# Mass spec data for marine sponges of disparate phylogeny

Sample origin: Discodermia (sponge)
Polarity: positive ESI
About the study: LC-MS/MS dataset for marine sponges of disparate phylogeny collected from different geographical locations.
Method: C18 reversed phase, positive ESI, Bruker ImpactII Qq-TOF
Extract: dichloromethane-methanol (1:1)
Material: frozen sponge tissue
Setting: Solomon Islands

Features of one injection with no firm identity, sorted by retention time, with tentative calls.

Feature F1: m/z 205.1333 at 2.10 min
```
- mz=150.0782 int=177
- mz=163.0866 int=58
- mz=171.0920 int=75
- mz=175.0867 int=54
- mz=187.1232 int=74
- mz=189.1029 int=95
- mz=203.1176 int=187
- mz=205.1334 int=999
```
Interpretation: Ion C12H17N2O+, likely [M+H]+ of C12H16N2O; structure open.

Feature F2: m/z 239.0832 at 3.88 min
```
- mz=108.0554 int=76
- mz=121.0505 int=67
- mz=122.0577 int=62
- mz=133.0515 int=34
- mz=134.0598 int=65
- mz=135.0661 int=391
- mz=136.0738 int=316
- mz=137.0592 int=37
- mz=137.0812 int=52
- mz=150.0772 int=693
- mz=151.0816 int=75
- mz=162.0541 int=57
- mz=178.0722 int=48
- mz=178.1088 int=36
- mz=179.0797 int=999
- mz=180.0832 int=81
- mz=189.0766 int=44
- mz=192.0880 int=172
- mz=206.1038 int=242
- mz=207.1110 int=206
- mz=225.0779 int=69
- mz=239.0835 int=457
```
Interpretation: Formula: undetermined. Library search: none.

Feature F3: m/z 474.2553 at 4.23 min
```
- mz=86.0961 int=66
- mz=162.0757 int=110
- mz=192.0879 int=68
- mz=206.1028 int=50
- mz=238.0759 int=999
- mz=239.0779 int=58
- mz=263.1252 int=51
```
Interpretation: Small ions: 162.0757 C6H12NO4+, 86.0961 C5H12N+. Formula: undetermined. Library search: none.

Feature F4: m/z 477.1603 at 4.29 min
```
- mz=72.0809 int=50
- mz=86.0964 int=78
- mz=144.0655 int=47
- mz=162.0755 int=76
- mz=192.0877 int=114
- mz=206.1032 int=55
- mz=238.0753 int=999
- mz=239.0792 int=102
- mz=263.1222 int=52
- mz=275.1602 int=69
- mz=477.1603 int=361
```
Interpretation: Small ions: 162.0755 C6H12NO4+, 86.0964 C5H12N+, 72.0809 C4H10N+. Formula: undetermined. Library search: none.

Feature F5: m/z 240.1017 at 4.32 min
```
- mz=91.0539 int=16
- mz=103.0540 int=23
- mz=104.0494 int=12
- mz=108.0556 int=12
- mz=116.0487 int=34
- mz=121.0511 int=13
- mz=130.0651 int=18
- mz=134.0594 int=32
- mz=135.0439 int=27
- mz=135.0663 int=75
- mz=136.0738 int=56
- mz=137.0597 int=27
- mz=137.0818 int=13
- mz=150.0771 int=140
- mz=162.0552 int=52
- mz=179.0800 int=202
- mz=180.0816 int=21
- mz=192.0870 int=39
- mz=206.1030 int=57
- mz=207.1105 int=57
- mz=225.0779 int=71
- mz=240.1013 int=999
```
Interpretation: Neutral losses: C6H6 to 162.0552. Small ions: 150.0771 C6H8N5+, 137.0818 C6H9N4+, 135.0663 C6H7N4+, 130.0651 C9H8N+, 116.0487 C8H6N+, 104.0494 C7H6N+, 103.0540 C8H7+, 91.0539 C7H7+. Formula: undetermined. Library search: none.

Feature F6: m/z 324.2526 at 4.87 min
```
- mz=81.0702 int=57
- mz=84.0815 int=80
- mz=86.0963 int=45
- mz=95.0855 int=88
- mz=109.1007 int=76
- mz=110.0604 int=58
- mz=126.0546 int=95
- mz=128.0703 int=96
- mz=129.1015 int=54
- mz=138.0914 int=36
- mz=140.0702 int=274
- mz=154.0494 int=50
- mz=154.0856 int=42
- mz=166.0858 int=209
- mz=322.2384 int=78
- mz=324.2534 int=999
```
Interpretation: Ion C19H34NO3+, likely [M+H]+ of C19H33NO3; structure open. (p = 0.85).
Possible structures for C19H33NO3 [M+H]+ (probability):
Melophlin O, CCC(C)CCCCCCCCC(O)=C1C(=O)C(C)N(C)C1=O: 0.15
Melophlin C, CCCCCCCC(C)CCCC(O)=C1C(=O)C(C)N(C)C1=O: 0.15
Melophlin N, CC(C)CCCCCCCCCC(O)=C1C(=O)C(C)N(C)C1=O: 0.10
melophlin B, CCCCCCCCC(C)CCC(O)=C1C(=O)C(C)N(C)C1=O: 0.09
not listed: 0.51
Assigned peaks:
81.0702 C6H9+
86.0963 C5H12N+
95.0855 C7H11+
109.1007 C8H13+
110.0604 C6H8NO+
126.0546 C6H8NO2+
128.0703 C6H10NO2+
138.0914 C8H12NO+
140.0702 C7H10NO2+
154.0494 C7H8NO3+
154.0856 C8H12NO2+
166.0858 C9H12NO2+
324.2534 C19H34NO3+ precursor

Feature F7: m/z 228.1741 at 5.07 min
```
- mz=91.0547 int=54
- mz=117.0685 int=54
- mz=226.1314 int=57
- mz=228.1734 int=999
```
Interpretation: Tentative composition C16H22N+. (p = 0.73).
Assigned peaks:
91.0547 C7H7+
117.0685 C9H9+
228.1734 C16H22N+ precursor

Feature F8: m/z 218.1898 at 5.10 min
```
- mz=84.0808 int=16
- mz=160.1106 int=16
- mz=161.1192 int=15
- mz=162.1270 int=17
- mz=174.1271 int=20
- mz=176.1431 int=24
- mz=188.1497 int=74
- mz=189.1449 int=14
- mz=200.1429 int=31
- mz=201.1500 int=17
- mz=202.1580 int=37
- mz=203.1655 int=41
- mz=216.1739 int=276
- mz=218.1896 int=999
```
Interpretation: Ion C15H24N+, likely [M+H]+ of C15H23N; structure open.

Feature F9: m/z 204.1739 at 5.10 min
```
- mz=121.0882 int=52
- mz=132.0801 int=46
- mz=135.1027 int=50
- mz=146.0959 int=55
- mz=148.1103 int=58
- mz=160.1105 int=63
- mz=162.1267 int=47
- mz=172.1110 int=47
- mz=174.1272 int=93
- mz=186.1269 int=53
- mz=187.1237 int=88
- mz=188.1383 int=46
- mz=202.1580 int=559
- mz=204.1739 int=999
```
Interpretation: Ion formula C14H22N+; adduct and structure open.

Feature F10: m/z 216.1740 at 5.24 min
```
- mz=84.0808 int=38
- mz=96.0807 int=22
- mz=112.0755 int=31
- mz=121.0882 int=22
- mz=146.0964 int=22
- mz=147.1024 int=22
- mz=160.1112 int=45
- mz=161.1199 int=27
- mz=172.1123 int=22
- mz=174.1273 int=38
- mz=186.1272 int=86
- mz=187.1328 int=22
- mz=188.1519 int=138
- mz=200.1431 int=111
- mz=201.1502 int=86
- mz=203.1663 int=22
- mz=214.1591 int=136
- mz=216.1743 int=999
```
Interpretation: Ion C15H22N+, likely [M+H]+ of C15H21N; structure open. (p = 0.87).
Assigned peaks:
84.0808 C5H10N+
96.0807 C6H10N+
121.0882 C8H11N+•
146.0964 C10H12N+
160.1112 C11H14N+
161.1199 C11H15N+•
172.1123 C12H14N+
174.1273 C12H16N+
186.1272 C13H16N+
200.1431 C14H18N+
201.1502 C14H19N+•
203.1663 C14H21N+•
216.1743 C15H22N+ precursor

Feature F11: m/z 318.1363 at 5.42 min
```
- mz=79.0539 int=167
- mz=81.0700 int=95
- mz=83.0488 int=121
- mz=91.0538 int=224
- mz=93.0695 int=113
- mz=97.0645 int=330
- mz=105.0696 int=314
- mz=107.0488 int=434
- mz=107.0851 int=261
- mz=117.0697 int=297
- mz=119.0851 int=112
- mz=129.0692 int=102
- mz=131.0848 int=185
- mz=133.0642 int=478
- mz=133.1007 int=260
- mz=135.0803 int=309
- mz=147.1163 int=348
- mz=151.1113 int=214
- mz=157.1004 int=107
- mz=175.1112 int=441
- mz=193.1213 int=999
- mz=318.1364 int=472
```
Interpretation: Tentative composition C14H24NO5S+. (p = 0.81).
Assigned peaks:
79.0539 C6H7+
81.0700 C6H9+
83.0488 C5H7O+
91.0538 C7H7+
93.0695 C7H9+
97.0645 C6H9O+
105.0696 C8H9+
107.0488 C7H7O+
107.0851 C8H11+
117.0697 C9H9+
119.0851 C9H11+
129.0692 C10H9+
131.0848 C10H11+
133.0642 C9H9O+
133.1007 C10H13+
135.0803 C9H11O+
147.1163 C11H15+
151.1113 C10H15O+
157.1004 C12H13+
175.1112 C12H15O+
193.1213 C12H17O2+
318.1364 C14H24NO5S+ precursor

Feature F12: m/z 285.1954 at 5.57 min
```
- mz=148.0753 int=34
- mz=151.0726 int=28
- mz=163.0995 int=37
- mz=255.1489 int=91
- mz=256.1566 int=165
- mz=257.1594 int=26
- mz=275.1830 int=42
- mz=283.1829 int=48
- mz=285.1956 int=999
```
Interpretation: Tentative composition C18H25N2O+. A better scan would help confirm this. (p = 0.80).
Assigned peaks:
148.0753 C9H10NO+
255.1489 C16H19N2O+
256.1566 C16H20N2O+•
285.1956 C18H25N2O+ precursor

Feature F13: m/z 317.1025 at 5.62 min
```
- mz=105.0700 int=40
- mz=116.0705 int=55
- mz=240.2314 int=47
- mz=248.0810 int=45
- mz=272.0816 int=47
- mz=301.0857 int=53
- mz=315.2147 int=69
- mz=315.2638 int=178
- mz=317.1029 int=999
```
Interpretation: Neutral losses: CH3NO to 272.0816. Small ions: 116.0705 C5H10NO2+, 105.0700 C8H9+. Formula: undetermined. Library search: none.

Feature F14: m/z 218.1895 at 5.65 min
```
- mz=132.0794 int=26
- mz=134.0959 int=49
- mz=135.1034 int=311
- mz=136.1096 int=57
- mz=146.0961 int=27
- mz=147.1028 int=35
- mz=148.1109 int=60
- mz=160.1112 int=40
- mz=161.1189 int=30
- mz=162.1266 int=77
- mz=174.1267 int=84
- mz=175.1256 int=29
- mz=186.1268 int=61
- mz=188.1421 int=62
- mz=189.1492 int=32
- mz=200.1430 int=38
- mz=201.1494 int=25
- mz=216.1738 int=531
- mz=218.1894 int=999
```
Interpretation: Ion C15H24N+, likely [M+H]+ of C15H23N; structure open.

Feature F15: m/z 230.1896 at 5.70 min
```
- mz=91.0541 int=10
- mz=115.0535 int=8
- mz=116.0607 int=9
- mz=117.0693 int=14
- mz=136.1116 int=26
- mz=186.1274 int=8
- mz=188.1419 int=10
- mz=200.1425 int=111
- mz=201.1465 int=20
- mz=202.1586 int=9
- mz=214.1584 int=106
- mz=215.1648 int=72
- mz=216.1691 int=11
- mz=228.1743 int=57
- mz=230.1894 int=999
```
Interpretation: Ion C16H24N+, likely [M+H]+ of C16H23N; structure open. (p = 0.85).
Possible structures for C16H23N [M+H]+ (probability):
CC1(C)CCN2CCC(C)(C)c3cccc1c32: 0.06
6-propan-2-yl-1,2,3,4,7,8,9,10-octahydrophenanthridine, CC(C)c1nc2c(c3c1CCCC3)CCCC2: 0.06
CC1C=C2N3CCCC4=CCC(C1)C42CCC3 (in silico): 0.05
not listed: 0.83
Assigned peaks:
91.0541 C7H7+
115.0535 C9H7+
117.0693 C9H9+
136.1116 C9H14N+
186.1274 C13H16N+
188.1419 C13H18N+
200.1425 C14H18N+
202.1586 C14H20N+
214.1584 C15H20N+
230.1894 C16H24N+ precursor

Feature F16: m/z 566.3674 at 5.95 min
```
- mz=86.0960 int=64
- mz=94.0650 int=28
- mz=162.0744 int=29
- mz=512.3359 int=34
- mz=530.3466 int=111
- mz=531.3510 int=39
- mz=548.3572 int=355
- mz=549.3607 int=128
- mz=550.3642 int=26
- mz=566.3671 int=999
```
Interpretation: Tentative composition C31H52NO8+. (p = 0.71).
Assigned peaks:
86.0960 C5H12N+
94.0650 C6H8N+
512.3359 C31H46NO5+
530.3466 C31H48NO6+
548.3572 C31H50NO7+
566.3671 C31H52NO8+ precursor

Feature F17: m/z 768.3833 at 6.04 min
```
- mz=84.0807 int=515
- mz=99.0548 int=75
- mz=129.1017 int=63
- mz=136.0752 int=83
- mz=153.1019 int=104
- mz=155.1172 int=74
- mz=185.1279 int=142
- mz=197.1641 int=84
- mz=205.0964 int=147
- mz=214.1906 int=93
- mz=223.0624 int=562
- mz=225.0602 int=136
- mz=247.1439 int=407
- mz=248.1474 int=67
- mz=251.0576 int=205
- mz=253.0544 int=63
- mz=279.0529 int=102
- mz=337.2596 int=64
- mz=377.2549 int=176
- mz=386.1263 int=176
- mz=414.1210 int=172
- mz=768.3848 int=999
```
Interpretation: Small ions: 155.1172 C8H15N2O+, 153.1019 C8H13N2O+, 136.0752 C8H10NO+, 129.1017 C6H13N2O+, 99.0548 C4H7N2O+, 84.0807 C5H10N+. Often a marker: 84.0807 (lysine or pipecolate immonium); isomers are possible. Formula: undetermined. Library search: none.

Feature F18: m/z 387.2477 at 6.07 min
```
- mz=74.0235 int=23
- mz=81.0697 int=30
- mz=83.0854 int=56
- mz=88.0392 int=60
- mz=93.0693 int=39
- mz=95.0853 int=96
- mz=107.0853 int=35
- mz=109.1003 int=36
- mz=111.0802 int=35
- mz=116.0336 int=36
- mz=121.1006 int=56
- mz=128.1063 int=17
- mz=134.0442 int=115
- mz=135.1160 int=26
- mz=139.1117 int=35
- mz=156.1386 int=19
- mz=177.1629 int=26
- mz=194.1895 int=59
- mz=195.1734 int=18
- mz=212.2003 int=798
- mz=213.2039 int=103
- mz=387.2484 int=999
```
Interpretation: Small ions: 121.1006 C9H13+, 95.0853 C7H11+, 88.0392 C3H6NO2+, 83.0854 C6H11+. Candidate ion formulas, none certain: C19H35N2O6+ (score 0.49, explains 91%). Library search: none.

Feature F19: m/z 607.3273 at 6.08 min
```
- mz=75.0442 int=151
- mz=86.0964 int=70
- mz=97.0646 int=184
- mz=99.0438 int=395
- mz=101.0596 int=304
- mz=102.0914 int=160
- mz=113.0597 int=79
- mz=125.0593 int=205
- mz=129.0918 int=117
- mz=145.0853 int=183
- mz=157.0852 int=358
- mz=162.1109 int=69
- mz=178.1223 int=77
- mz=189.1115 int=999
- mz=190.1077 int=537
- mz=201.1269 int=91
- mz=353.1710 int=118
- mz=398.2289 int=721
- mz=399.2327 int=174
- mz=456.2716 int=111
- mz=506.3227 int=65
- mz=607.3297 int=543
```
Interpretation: Small ions: 157.0852 C8H13O3+, 145.0853 C7H13O3+, 125.0593 C7H9O2+, 113.0597 C6H9O2+, 102.0914 C5H12NO+, 101.0596 C5H9O2+, 99.0438 C5H7O2+, 97.0646 C6H9O+, 86.0964 C5H12N+, 75.0442 C3H7O2+. Formula: undetermined. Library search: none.

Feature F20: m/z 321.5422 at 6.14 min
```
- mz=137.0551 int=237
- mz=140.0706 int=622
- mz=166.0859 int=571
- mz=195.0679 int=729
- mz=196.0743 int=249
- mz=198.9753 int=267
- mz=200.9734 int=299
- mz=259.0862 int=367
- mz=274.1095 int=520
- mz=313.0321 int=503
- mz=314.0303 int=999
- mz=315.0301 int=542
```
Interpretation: Formula: undetermined. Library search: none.

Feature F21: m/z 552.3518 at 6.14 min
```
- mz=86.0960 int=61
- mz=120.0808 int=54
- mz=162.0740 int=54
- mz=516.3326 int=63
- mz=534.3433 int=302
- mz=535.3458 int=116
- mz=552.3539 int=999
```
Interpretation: Small ions: 120.0808 C8H10N+, 86.0960 C5H12N+. Often a marker: 120.0808 (phenylalanine immonium), 86.0960 (leucine or isoleucine immonium); isomers are possible. Formula: undetermined. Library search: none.

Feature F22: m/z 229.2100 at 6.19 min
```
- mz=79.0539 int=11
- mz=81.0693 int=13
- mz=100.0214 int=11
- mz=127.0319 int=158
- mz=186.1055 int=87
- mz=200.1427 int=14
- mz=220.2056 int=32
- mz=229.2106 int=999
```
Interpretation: Formula: undetermined. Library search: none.
